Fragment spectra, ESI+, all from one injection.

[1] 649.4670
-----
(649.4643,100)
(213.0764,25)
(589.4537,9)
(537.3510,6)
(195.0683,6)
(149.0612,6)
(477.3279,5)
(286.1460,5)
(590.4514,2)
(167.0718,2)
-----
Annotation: The ion is C36H66NaO8+. This scan alone may not settle the call. Eluted at 6.7 min.

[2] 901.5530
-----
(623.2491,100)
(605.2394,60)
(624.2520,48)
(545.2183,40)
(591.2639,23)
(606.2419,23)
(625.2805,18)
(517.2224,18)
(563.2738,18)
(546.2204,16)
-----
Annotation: Ion C55H73N4O7+, likely [M+H]+ of C55H72N4O7; structure open. Likely class: Tetrapyrroles and derivatives. Eluted at 6.7 min.
Possible structures for C55H72N4O7 [M+H]+ (probability): C=Cc1c(C)c2cc3nc(c4c5[nH]c(cc6nc(cc1[nH]2)C(C=O)=C6CC)c(C)c5C(=O)C4(O)C(=O)OC)C(CCC(=O)OCC=C(C)CCCC(C)CCCC(C)CCCC(C)C)C3C 25%; not listed 75%

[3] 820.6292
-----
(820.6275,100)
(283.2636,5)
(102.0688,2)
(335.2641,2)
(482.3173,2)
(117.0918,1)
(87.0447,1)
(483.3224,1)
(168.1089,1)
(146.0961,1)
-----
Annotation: Likely the lipid HexCer 40:2;O3 (C46H87NO9, [M+Na]+). This ion alone may not settle the call. Eluted at 6.5 min.

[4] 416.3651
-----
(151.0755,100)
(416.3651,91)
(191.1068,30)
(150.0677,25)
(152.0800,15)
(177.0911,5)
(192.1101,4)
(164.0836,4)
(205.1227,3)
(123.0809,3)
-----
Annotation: Tentative formulas, best first: C24H51NO2P+ (84% of fragment height). Eluted at 6.8 min.

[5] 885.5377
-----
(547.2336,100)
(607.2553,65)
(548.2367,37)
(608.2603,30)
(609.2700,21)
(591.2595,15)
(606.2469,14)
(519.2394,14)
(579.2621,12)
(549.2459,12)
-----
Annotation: Ion formula probably C45H77N2O15+. This spectrum alone may not be enough to confirm it. Eluted at 6.8 min.
Possible structures for C45H76N2O15 [M+H]+ (probability): spiramycin II, COC1C(OC(C)=O)CC(=O)OC(C)CC=CC=CC(OC2CCC(N(C)C)C(C)O2)C(C)CC(CC=O)C1OC1OC(C)C(OC2CC(C)(O)C(O)C(C)O2)C(N(C)C)C1O 27%; COC1C(O)CC(=O)OC(C)CC=CC=CC(OC2CCC(N(C)C)C(C)O2)C(C)CC(CC=O)C1OC1OC(C)C(OC2CC(C)(O)C(O)C(C)O2)C(N(C)C)C1OC(C)=O 5%; not listed 68%

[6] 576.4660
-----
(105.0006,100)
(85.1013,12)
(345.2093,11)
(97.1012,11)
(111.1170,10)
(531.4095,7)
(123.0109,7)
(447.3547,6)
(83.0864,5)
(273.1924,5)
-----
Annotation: Ion C32H66NO5S+, likely [M+NH4]+ of C32H62O5S; structure open. Likely class: Carboxylic acids and derivatives. Eluted at 6.6 min.
Possible structures for C32H62O5S [M+NH4]+ (probability): CCCCCCCCCCCCCCOC(=O)CCS(=O)CCC(=O)OCCCCCCCCCCCC (in silico) 19%; not listed 81%

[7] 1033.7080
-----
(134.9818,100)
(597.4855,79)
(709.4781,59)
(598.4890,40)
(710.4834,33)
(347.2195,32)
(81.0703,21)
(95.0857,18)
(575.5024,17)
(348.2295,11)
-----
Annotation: Low-mass fragments fit 95.0857 C7H11+, 81.0703 C6H9+. Eluted at 6.6 min.

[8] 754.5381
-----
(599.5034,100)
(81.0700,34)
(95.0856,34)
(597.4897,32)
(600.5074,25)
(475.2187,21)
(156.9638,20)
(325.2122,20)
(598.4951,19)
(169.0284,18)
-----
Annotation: Ion C42H77NO8P+, likely [M+H]+ of C42H76NO8P; structure open. Likely class: Glycerophospholipids. Eluted at 6.6 min.
Possible structures for C42H76NO8P [M+H]+ (probability): CCCCCC=CCC=CCCCCCCCC(=O)OCC(COP(=O)(O)OCCNC)OC(=O)CCCCCCCC=CCC=CCCCCC 30%; CCCCCC=CCC=CCCCCCCCC(=O)OCC(COP(=O)(OC)OCCN)OC(=O)CCCCCCCC=CCC=CCCCCC (in silico) 3%; not listed 67%

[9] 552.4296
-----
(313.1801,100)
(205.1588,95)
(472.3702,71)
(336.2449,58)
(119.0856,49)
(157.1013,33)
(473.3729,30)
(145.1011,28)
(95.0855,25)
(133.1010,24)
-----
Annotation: Low-mass fragments fit 157.1013 C12H13+, 145.1011 C11H13+, 133.1010 C10H13+, 119.0856 C9H11+, 95.0855 C7H11+. Eluted at 6.6 min.

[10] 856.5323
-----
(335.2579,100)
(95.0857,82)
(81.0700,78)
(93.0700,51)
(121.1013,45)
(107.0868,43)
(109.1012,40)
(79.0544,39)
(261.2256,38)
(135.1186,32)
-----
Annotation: Low-mass fragments fit 121.1013 C9H13+, 109.1012 C8H13+, 95.0857 C7H11+, 93.0700 C7H9+, 81.0700 C6H9+. Eluted at 6.6 min.

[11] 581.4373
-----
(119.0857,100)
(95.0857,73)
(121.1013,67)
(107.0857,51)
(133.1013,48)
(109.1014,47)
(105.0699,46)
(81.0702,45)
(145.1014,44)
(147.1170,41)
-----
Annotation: Ion C41H57O2+, likely [M+H]+ of C41H56O2; structure open. Eluted at 7.0 min.

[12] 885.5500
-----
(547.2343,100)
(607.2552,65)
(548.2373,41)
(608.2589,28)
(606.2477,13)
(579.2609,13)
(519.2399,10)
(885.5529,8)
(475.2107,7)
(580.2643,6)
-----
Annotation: Ion C55H73N4O6+, likely [M+H]+ of C55H72N4O6; structure open. Likely class: Tetrapyrroles and derivatives. Eluted at 6.9 min.
Possible structures for C55H72N4O6 [M+H]+ (probability): C=CC1=C(C)C2=NC1=CC1=NC(=C(CC)C1=CO)C=c1[nH]c3c(c1C)C(=O)C(C(=O)OC)C=3C1=NC(=C2)C(C)C1CCC(=O)OCC=C(C)CCCC(C)CCCC(C)CCCC(C)C 30%; C=CC1=C(C)C2=NC1=CC1=NC(=CC3=NC4=C(C5=NC(=C2)C(C)C5CCC(=O)OCC=C(C)CCCC(C)CCCC(C)CCCC(C)C)C(O)(C(=O)OC)C(=O)C4=C3C)C(CC)=C1C 7%; C=CC1=C2C=C3N=C(C=c4[nH]c5c(c4C)C(=O)C(C(=O)OC)C=5C4=NC(=CC(=N2)C1=CO)C(C)C4CCC(=O)OCC=C(C)CCCC(C)CCCC(C)CCCC(C)C)C(CC)=C3C 4%; not listed 59%

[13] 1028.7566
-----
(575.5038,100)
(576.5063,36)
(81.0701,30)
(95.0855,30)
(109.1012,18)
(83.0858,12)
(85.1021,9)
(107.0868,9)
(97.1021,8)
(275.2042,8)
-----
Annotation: Low-mass fragments fit 109.1012 C8H13+, 95.0855 C7H11+, 85.1021 C6H13+, 83.0858 C6H11+, 81.0701 C6H9+. Eluted at 6.5 min.

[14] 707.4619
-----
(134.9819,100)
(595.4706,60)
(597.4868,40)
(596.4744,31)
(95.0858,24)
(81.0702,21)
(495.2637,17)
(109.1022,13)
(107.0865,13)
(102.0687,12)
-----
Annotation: Ion formula probably C38H69NaO8P+. This scan alone may not settle the call. Eluted at 6.5 min.
Possible structures for C38H69O8P [M+Na]+ (probability): CCC=CCC=CCC=CCCCCCCCC(=O)OC(COC(=O)CCCCCCCCCCCCCCC)COP(=O)(O)OC 11%; CCCC=CCC=CCCCCCCCC(=O)OC(COC(=O)CCCCCCCC=CCCCCCCCC)COP(=O)(O)OC 4%; CCC=CCC=CCC=CCCCCCCCCCC(=O)OC(COC(=O)CCCCCCCCCCCCC)COP(=O)(O)OC 4%; not listed 81%

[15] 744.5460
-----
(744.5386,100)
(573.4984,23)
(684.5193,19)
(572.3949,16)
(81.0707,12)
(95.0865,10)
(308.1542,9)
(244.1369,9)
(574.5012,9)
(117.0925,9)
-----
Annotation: Low-mass fragments fit 95.0865 C7H11+, 81.0707 C6H9+. Eluted at 6.7 min.

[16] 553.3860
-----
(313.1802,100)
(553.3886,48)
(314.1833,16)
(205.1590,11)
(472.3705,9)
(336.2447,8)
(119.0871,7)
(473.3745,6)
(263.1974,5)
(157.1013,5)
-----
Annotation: Ion formula probably C30H58NaO5S+. This scan alone may not settle the call. Eluted at 6.6 min.
Possible structures for C30H58O5S [M+Na]+ (probability): Didodecyl 3,3'-sulphinylbispropionate, CCCCCCCCCCCCOC(=O)CC[S+]([O-])CCC(=O)OCCCCCCCCCCCC 20%; not listed 80%

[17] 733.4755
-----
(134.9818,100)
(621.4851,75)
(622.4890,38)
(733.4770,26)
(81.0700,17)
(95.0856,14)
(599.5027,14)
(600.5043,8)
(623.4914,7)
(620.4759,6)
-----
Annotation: [M+Na]+ of C40H71O8P; a weak lead is CCCCCC=CCC=CCCCCCCCC(=O)OCC(COP(=O)(O)OC)OC(=O)CCCCCCCC=CCC=CCCCCC or something close to it. Eluted at 6.5 min.
Possible structures for C40H71O8P [M+Na]+ (probability): CCCCCC=CCC=CCCCCCCCC(=O)OCC(COP(=O)(O)OC)OC(=O)CCCCCCCC=CCC=CCCCCC 60%; CCC=CCC=CCC=CCCCCCCCCCC(=O)OC(COC(=O)CCCCCCCC=CCCCCCC)COP(=O)(O)OC 4%; not listed 36%

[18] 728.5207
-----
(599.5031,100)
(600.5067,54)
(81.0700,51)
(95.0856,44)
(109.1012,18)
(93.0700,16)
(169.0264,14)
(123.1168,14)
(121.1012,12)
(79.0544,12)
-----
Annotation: [M+NH4]+ of C40H71O8P; probably CCCCCC=CCC=CCCCCCCCC(=O)OCC(COP(=O)(O)OC)OC(=O)CCCCCCCC=CCC=CCCCCC or a near isomer. Eluted at 6.7 min.
Possible structures for C40H71O8P [M+NH4]+ (probability): CCCCCC=CCC=CCCCCCCCC(=O)OCC(COP(=O)(O)OC)OC(=O)CCCCCCCC=CCC=CCCCCC 72%; CCC=CCC=CCC=CCCCCCCCCCC(=O)OC(COC(=O)CCCCCCCC=CCCCCCC)COP(=O)(O)OC 3%; not listed 25%

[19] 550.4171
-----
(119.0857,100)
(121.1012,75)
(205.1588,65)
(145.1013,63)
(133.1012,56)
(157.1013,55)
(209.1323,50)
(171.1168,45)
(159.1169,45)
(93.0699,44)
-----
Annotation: Low-mass fragments fit 157.1013 C12H13+, 145.1013 C11H13+, 133.1012 C10H13+, 121.1012 C9H13+, 119.0857 C9H11+. Eluted at 6.7 min.

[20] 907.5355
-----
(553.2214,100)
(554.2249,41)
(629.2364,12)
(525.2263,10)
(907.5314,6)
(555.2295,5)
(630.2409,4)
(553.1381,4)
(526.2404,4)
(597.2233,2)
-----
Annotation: Ion formula probably C55H72N4NaO6+. Eluted at 6.9 min.
Possible structures for C55H72N4O6 [M+Na]+ (probability): Pheophytin-b, C=Cc1c(C)c2cc3nc(c4c5[nH]c(cc6nc(cc1[nH]2)C(C=O)=C6CC)c(C)c5C(=O)C4C(=O)OC)C(CCC(=O)OCC=C(C)CCCC(C)CCCC(C)CCCC(C)C)C3C 13%; not listed 87%

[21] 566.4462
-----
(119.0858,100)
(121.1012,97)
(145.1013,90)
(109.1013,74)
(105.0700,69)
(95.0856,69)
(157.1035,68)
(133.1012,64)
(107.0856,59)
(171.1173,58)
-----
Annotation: Low-mass fragments fit 145.1013 C11H13+, 121.1012 C9H13+, 119.0858 C9H11+, 109.1013 C8H13+, 105.0700 C8H9+. Eluted at 6.9 min.

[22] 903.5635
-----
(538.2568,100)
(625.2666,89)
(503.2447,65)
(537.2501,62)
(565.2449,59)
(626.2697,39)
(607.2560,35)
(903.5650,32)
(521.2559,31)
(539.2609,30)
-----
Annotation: Ion formula probably C55H75N4O7+. This scan alone may not settle the call. Eluted at 6.9 min.
Possible structures for C55H74N4O7 [M+H]+ (probability): C=Cc1c(C)c2cc3nc(c4c5nc(cc6[nH]c(cc1[nH]2)c(C)c6CC)C(C)=C5C(=O)OC4(O)C(=O)OC)C(CCC(=O)OCC=C(C)CCCC(C)CCCC(C)CCCC(C)C)C3C 7%; CCC1=C(C)C2=NC1=CC1=C(C)C3=C(O)C(O)(C(=O)OC)C(=C4NC(=CC5=NC(=C2)C(C(C)=O)=C5C)C(C)C4CCC(=O)OCC=C(C)CCCC(C)CCCC(C)CCCC(C)C)C3=N1 4%; not listed 89%

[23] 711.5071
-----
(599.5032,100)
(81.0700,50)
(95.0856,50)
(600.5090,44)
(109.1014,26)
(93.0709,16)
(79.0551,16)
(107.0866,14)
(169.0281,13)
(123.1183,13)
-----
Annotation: Tentative formulas, best first: C39H72N2O7P+ (92% of fragment height). Low-mass fragments fit 109.1014 C8H13+, 95.0856 C7H11+, 93.0709 C7H9+, 81.0700 C6H9+, 79.0551 C6H7+. Eluted at 6.6 min.

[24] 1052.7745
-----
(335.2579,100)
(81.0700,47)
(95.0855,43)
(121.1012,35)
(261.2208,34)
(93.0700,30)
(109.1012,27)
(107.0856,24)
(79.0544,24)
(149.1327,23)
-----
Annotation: Low-mass fragments fit 121.1012 C9H13+, 109.1012 C8H13+, 95.0855 C7H11+, 93.0700 C7H9+, 81.0700 C6H9+. Eluted at 6.7 min.

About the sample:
Organism or sample type: Zea mays
Instrument: Q-Exactive
Preparation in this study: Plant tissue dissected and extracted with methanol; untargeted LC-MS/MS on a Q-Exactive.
Extract: methanol
Treatment: untreated control
Material: corn plant tissue
Title: Corn-Bacillus Interaction V
